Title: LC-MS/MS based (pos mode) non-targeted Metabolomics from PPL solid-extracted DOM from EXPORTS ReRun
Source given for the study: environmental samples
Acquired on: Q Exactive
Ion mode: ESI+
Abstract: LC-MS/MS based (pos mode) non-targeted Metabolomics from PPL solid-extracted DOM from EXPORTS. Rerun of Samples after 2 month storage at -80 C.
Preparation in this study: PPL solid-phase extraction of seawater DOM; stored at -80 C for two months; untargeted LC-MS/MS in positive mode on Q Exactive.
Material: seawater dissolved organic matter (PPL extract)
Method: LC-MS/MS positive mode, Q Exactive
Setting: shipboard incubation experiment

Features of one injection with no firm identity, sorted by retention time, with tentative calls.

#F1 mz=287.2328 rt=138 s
55.0549: 3.0% "C4H7+" / 58.0658: 4.8% "C3H8N+" / 100.1123: 9.4% "C6H14N+" / 111.0443: 10.4% "C6H7O2+" / 115.0756: 3.0% "C6H11O2+" / 128.1435: 58.9% "C8H18N+" / 145.1700: 7.6% "C8H21N2+" / 182.1534: 2.4% "C11H20NO+" / 210.1494: 4.3% "C12H20NO2+ (loss of C3H11NO)" / 287.2328: 100.0% "precursor"
Interpretation: C15H31N2O3+; most likely C15H30N2O3 as [M+H]+. No structure assigned.

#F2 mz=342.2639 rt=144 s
57.0705: 11.3% "C4H9+" / 69.0705: 57.4% "C5H9+" / 74.0970: 100.0% "C4H12N+" / 116.0708: 10.0% "C5H10NO2+" / 123.1172: 11.0% "C9H15+" / 124.0753: 9.6% "C7H10NO+" / 147.0802: 9.1% "C10H11O+" / 214.1444: 17.5% "C11H20NO3+" / 238.1802: 14.8% "C14H24NO2+" / 250.1071: 8.8% / 256.1906: 65.5% "C14H26NO3+ (loss of C5H10O)" / 260.0935: 10.3% / 264.0853: 9.8% / 274.2012: 33.7% "C14H28NO4+ (loss of C5H8)" / 278.1017: 12.4% / 296.1135: 13.3% / 324.1074: 19.5% / 342.2643: 48.8% "precursor"
Interpretation: Ion formula probably C19H36NO4+.

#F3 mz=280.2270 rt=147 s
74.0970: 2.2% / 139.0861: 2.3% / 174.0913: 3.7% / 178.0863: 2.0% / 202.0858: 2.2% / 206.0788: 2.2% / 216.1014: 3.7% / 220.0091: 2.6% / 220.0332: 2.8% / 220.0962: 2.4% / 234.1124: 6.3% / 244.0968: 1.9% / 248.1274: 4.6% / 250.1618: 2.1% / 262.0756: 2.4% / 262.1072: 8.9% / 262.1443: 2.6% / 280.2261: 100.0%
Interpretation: Ion formula probably C17H30NO2+.
